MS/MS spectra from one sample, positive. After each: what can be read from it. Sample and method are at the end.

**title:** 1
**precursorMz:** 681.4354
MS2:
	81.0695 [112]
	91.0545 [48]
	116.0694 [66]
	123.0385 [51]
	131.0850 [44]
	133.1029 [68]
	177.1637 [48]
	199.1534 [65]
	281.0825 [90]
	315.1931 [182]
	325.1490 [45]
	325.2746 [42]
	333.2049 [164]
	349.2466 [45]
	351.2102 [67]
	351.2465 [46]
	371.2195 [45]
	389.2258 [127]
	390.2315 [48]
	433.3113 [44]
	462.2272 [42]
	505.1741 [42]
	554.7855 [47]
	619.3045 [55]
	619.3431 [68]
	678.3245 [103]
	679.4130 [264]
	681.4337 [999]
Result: Tentative composition C39H62NaO8+. A better scan would help confirm this. Observed at 9.6 min.

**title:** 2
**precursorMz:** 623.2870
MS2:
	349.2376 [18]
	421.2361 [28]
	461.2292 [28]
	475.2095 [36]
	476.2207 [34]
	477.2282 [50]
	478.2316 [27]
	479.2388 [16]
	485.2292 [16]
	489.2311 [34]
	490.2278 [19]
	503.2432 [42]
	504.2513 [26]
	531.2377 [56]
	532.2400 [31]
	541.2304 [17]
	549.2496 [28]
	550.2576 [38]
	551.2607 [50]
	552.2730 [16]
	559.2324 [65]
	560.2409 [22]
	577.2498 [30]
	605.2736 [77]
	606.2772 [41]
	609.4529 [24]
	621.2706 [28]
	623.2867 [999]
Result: Tentative composition C36H39N4O6+. A better scan would help confirm this. Observed at 9.6 min.
Possible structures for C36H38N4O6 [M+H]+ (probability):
- COC(=O)CCC1=C(C)c2cc3[nH]c(cc4nc(cc5[nH]c(cc1n2)c(CCC(=O)OC)c5C)C(C1CO1)=C4C)c(C1CO1)c3C, p=0.11
- COC(=O)CCC1=C(C)c2cc3[nH]c(cc4[nH]c(cc5nc(cc1n2)C(CCC(=O)OC)=C5C)c(C1CO1)c4C)c(C1CO1)c3C, p=0.11
- COC(=O)CCc1c(C)c2cc3nc(cc4nc(cc5[nH]c(cc1[nH]2)c(CCC(=O)OC)c5C)C(CC=O)=C4C)C(CC=O)=C3C, p=0.06
- none of these, p=0.72
Fragment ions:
- 421.2361: C25H31N3O3+•
- 475.2095: C27H29N3O5+•
- 489.2311: C33H31NO3+•
- 490.2278: C35H28N3+
- 549.2496: C33H33N4O4+ (C3H6O2 lost)
- 559.2324: C34H31N4O4+ (C2H8O2 lost)
- 560.2409: C34H32N4O4+•
- 623.2867: precursor

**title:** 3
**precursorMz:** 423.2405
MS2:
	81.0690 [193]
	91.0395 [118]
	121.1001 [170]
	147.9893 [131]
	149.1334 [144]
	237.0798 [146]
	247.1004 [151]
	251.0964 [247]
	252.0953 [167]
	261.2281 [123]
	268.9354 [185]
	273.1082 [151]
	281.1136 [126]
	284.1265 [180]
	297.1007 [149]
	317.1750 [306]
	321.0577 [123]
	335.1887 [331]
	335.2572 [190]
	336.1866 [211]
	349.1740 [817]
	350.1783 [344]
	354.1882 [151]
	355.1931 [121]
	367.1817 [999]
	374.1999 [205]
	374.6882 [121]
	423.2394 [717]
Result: Low-mass fragments fit 91.0395 C3H7O3+. Formula: undetermined. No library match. Observed at 9.6 min.

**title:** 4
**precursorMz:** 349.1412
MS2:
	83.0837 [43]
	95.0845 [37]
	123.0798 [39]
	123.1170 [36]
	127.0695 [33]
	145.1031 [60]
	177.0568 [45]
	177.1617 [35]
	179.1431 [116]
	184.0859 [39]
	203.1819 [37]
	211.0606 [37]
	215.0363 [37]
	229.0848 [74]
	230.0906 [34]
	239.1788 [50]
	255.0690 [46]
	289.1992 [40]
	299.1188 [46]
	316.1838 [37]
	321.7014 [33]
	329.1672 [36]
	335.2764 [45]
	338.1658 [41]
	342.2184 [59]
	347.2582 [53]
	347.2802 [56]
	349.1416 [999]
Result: Tentative composition C20H22NaO4+. Observed at 9.6 min.

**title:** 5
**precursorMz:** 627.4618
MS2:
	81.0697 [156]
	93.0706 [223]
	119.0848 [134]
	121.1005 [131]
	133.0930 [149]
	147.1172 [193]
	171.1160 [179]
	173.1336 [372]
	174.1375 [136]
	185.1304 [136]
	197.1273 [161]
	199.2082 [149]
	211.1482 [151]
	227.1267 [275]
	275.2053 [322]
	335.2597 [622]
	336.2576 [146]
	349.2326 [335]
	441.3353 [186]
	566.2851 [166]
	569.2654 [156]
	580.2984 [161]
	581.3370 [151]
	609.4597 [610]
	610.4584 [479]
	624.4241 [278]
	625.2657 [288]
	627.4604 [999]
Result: Tentative composition C39H63O6+. Observed at 9.6 min.

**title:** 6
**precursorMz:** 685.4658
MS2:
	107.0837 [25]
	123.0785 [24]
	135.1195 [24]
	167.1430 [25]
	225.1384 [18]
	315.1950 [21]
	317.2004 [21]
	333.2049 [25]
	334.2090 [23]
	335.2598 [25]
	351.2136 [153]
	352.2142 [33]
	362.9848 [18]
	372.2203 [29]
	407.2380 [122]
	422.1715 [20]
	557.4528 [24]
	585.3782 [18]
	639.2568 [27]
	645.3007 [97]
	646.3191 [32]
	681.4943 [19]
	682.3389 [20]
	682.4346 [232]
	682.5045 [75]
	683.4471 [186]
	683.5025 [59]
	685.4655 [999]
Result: Tentative composition C39H66NaO8+. Observed at 9.6 min.

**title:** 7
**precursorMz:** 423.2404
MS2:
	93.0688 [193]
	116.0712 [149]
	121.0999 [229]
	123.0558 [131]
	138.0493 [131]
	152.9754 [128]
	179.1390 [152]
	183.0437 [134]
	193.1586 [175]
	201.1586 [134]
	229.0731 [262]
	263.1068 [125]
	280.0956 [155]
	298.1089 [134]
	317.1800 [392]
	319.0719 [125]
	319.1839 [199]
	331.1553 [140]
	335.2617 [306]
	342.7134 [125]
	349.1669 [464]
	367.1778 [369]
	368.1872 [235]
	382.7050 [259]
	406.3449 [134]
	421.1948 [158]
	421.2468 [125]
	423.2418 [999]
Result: Neutral losses: C4H8 to 367.1778. Low-mass fragments fit 123.0558 C6H7N2O+, 116.0712 C5H10NO2+. Formula: undetermined. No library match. Observed at 9.6 min.

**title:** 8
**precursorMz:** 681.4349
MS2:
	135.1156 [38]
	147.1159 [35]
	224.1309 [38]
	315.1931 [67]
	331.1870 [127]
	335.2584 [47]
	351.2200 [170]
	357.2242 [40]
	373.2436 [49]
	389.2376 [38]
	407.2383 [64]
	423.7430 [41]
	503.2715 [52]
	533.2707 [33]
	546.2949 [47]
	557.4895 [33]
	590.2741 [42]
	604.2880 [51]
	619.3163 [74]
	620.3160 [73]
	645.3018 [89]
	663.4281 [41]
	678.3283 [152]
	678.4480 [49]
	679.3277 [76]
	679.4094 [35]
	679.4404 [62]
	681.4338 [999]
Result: Tentative composition C39H62NaO8+. A better scan would help confirm this. Observed at 9.6 min.

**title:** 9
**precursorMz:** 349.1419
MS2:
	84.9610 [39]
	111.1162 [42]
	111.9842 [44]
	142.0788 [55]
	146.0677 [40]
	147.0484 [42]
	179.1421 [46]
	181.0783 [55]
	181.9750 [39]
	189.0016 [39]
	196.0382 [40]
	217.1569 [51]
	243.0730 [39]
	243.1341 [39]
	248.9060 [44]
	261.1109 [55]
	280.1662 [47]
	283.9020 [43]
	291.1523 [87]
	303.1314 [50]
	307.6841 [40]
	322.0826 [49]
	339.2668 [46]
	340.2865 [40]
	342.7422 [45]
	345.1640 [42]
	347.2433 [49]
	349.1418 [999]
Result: Tentative composition C20H22NaO4+. A better scan would help confirm this. Observed at 9.6 min.

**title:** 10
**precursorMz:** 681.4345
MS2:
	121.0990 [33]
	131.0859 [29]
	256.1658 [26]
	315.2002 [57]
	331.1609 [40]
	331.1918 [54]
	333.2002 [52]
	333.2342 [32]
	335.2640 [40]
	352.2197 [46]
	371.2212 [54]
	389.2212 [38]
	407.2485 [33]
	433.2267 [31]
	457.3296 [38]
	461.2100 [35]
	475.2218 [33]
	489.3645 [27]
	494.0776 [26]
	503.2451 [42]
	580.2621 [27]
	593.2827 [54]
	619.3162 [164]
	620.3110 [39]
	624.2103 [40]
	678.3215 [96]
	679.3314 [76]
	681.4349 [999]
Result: Tentative composition C39H62NaO8+. A better scan would help confirm this. Observed at 9.6 min.

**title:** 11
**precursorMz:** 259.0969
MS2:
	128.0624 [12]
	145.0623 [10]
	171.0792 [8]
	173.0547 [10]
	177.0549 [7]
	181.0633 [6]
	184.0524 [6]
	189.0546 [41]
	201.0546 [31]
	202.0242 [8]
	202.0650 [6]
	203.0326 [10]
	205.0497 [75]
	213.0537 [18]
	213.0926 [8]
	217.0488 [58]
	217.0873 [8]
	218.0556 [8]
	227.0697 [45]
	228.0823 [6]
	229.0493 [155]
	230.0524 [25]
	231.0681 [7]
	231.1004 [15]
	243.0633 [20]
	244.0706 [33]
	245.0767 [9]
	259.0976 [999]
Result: C15H15O4+; most likely C15H14O4 as [M+H]+. No structure assigned. Class: Coumarins and derivatives. Observed at 9.7 min.
Possible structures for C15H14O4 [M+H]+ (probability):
- Xanthoxyletin, COc1c2c(cc3oc(=O)ccc13)OC(C)(C)C=C2, p=0.24
- 5-Methoxyseselin, COc1cc2c(c3oc(=O)ccc13)C=CC(C)(C)O2, p=0.07
- none of these, p=0.69
Fragment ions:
- 177.0549: C10H9O3+ (C5H6O lost)
- 189.0546: C11H9O3+ (C4H6O lost)
- 201.0546: C12H9O3+ (C3H6O lost)
- 205.0497: C11H9O4+ (C4H6 lost)
- 217.0488: C12H9O4+ (C3H6 lost)
- 227.0697: C14H11O3+ (CH4O lost)
- 229.0493: C13H9O4+ (C2H6 lost)
- 259.0976: precursor

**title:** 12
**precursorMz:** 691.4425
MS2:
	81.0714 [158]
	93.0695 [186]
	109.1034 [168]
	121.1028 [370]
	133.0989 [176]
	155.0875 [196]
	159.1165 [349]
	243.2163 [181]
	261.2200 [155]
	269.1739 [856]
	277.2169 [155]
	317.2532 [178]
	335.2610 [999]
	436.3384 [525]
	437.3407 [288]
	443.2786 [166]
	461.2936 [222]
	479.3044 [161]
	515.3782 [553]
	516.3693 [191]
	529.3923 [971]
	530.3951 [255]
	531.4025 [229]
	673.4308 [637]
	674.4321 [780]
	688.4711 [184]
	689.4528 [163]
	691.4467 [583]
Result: Neutral losses: H2O to 673.4308. Low-mass fragments fit 159.1165 C12H15+, 93.0695 C7H9+. Formula: undetermined. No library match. Observed at 9.7 min.

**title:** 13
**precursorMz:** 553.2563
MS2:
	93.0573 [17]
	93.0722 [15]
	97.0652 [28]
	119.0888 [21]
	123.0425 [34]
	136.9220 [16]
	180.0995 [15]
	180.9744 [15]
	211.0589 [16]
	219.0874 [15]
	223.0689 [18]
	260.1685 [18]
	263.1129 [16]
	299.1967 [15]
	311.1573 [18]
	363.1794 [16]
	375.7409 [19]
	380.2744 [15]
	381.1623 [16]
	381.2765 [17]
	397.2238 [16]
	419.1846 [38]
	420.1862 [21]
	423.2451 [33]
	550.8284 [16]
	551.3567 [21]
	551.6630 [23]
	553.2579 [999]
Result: Tentative composition C29H34F4N4NaO+. This ion alone may not settle the call. Observed at 9.7 min.
Fragment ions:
- 97.0652: C6H9O+
- 123.0425: C5H6F3+
- 180.0995: C8H13F3N+
- 211.0589: C9H8N4NaO+
- 219.0874: C10H12F3NO+•
- 223.0689: C11H9F2N2O+
- 260.1685: C16H21FN2+•
- 263.1129: C15H15F2NO+•
- 381.1623: C25H23FNaO+
- 420.1862: C23H25F2N3NaO+
- 423.2451: C24H32F2N3Na+•
- 553.2579: precursor

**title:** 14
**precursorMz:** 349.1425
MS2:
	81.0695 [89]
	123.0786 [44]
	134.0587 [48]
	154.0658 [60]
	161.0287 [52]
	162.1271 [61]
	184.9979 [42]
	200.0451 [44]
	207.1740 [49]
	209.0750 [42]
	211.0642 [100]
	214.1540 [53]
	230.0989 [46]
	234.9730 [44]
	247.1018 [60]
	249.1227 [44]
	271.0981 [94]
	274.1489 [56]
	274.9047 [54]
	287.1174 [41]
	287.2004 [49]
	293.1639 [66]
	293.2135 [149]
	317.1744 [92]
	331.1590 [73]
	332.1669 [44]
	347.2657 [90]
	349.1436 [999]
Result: Low-mass fragments fit 154.0658 C11H8N+, 81.0695 C6H9+. Formula: undetermined. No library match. Observed at 9.7 min.

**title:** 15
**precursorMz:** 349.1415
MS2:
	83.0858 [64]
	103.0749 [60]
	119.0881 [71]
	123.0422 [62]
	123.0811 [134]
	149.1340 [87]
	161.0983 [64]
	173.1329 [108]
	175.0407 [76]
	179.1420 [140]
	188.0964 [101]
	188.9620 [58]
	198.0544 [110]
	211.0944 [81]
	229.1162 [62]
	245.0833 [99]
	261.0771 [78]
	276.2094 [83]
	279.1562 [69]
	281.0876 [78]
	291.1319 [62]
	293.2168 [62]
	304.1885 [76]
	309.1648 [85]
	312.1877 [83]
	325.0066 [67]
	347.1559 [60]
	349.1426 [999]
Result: Tentative composition C20H22NaO4+. A better scan would help confirm this. Observed at 9.7 min.

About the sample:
Organism or sample type: Citrus sinensis
Acquired on: maXis 4G
Preparation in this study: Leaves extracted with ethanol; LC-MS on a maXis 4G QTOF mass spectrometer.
Run details: material: leaf; extract: ethanol; method: maXis 4G LC-MS
Title: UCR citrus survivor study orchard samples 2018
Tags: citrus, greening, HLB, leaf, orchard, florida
